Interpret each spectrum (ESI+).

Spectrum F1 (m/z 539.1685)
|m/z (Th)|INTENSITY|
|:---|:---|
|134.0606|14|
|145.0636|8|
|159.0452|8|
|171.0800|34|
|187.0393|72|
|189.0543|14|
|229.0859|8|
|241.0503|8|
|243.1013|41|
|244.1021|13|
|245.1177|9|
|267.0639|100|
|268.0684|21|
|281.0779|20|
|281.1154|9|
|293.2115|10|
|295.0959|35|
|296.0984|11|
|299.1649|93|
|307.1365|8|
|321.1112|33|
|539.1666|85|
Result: C30H28NaO8+; most likely C30H28O8 as [M+Na]+. No structure assigned. It comes off at 7.2 min.
Peak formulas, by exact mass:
- 171.0800 = C12H11O+
- 187.0393 = C11H7O3+
- 189.0543 = C11H9O3+
- 229.0859 = C14H13O3+
- 241.0503 = C14H9O4+
- 243.1013 = C15H15O3+
- 245.1177 = C15H17O3+
- 281.0779 = C15H14NaO4+
- 295.0959 = C18H15O4+
- 299.1649 = C19H23O3+
- 539.1666 = C30H28NaO8+ precursor

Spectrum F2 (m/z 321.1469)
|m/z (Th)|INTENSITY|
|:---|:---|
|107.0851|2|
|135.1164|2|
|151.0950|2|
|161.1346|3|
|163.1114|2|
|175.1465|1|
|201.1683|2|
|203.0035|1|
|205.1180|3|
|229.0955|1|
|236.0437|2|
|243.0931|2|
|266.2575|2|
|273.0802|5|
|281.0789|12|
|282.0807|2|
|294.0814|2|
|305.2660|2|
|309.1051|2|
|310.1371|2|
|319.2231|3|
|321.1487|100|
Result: Small ions: 135.1164 C10H15+, 107.0851 C8H11+. No formula scored well. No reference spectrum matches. It comes off at 7.2 min.

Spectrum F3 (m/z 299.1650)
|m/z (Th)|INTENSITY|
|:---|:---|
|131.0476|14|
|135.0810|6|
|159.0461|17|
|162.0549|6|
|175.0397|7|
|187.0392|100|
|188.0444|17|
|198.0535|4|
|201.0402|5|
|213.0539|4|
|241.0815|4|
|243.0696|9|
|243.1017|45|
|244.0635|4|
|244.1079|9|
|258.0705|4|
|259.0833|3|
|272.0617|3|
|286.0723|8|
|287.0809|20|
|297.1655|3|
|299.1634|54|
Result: C19H23O3+; most likely C19H22O3 as [M+H]+. No structure assigned. This scan alone may not settle the call. It comes off at 7.2 min.
Structure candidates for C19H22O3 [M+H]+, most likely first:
- 7-hydroxy-6,8-bis(3-methylbut-2-enyl)chromen-2-one, CC(C)=CCc1cc2ccc(=O)oc2c(CC=C(C)C)c1O 11%
- Balsamiferone, CC(C)=CCc1cc2cc(CC=C(C)C)c(=O)oc2cc1O 7%
- 4-(3-methylbut-2-enoxy)-3-(3-methylbut-2-enyl)chromen-2-one, CC(C)=CCOc1c(CC=C(C)C)c(=O)oc2ccccc12 3%
- other 79%
Peak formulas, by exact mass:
- 135.0810 = C9H11O+ (loss of C10H12O2)
- 175.0397 = C10H7O3+ (loss of C9H16)
- 187.0392 = C11H7O3+ (loss of C8H16)
- 213.0539 = C13H9O3+ (loss of C6H14)
- 243.1017 = C15H15O3+ (loss of C4H8)
- 299.1634 = C19H23O3+ precursor

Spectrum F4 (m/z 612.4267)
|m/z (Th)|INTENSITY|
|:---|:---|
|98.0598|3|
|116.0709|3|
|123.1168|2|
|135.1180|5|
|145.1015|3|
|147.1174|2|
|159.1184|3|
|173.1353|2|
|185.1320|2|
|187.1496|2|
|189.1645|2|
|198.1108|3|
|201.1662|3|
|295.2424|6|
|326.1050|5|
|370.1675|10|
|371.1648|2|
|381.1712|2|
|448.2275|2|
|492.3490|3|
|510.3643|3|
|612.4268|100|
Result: Best ion formula, uncertain: C37H58NO6+. This scan alone may not settle the call. It comes off at 7.2 min.

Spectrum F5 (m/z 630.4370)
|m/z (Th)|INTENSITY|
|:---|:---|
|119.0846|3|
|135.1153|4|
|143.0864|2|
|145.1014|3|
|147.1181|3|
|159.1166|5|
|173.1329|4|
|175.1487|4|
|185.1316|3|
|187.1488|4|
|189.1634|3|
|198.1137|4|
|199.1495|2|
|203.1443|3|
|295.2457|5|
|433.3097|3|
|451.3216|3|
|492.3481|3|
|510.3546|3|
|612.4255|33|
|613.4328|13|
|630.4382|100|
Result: Best ion formula, uncertain: C37H60NO7+. Another ion of the same compound would help confirm this. It comes off at 7.3 min.
Peak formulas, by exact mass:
- 119.0846 = C9H11+
- 143.0864 = C11H11+
- 145.1014 = C11H13+
- 159.1166 = C12H15+
- 173.1329 = C13H17+
- 175.1487 = C13H19+
- 185.1316 = C14H17+
- 187.1488 = C14H19+
- 189.1634 = C14H21+
- 451.3216 = C30H43O3+ (loss of C7H17NO4)
- 612.4255 = C37H58NO6+ (loss of H2O)
- 613.4328 = C37H59NO6+•
- 630.4382 = C37H60NO7+ precursor

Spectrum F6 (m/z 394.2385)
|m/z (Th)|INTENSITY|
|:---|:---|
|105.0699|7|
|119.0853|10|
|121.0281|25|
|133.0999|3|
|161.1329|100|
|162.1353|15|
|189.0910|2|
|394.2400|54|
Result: Best ion formula, uncertain: C25H32NO3+. It comes off at 7.3 min.
Peak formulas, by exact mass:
- 105.0699 = C8H9+
- 119.0853 = C9H11+
- 121.0281 = C7H5O2+
- 161.1329 = C12H17+
- 394.2400 = C25H32NO3+ precursor

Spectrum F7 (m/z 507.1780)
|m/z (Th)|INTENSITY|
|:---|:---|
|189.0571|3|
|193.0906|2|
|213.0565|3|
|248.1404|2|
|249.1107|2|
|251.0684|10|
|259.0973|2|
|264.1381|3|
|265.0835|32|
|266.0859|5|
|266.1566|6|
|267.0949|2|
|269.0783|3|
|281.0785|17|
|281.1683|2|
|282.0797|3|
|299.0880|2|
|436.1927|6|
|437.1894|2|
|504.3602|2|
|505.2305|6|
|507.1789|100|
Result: Best ion formula, uncertain: C30H28NaO6+. This scan alone may not settle the call. It comes off at 7.4 min.
Peak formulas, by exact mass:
- 251.0684 = C14H12NaO3+
- 259.0973 = C15H15O4+
- 265.0835 = C15H14NaO3+
- 269.0783 = C14H14NaO4+
- 281.0785 = C15H14NaO4+
- 299.0880 = C15H16NaO5+
- 507.1789 = C30H28NaO6+ precursor

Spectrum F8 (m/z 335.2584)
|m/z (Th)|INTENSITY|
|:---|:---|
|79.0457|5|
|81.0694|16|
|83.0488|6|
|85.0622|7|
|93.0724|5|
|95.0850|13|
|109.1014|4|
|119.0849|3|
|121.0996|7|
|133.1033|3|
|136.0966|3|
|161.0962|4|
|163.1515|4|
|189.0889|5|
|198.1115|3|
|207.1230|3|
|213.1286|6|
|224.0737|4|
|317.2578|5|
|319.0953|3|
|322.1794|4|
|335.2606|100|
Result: Small ions: 119.0849 C9H11+, 109.1014 C8H13+, 95.0850 C7H11+, 81.0694 C6H9+. No formula scored well. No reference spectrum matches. It comes off at 7.4 min.

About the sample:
Sample origin: Citrus sinensis
Mass spectrometer: maXis 4G
Preparation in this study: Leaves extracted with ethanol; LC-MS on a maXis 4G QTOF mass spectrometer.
Material: leaf
Extract: ethanol
Method: maXis 4G LC-MS
Study: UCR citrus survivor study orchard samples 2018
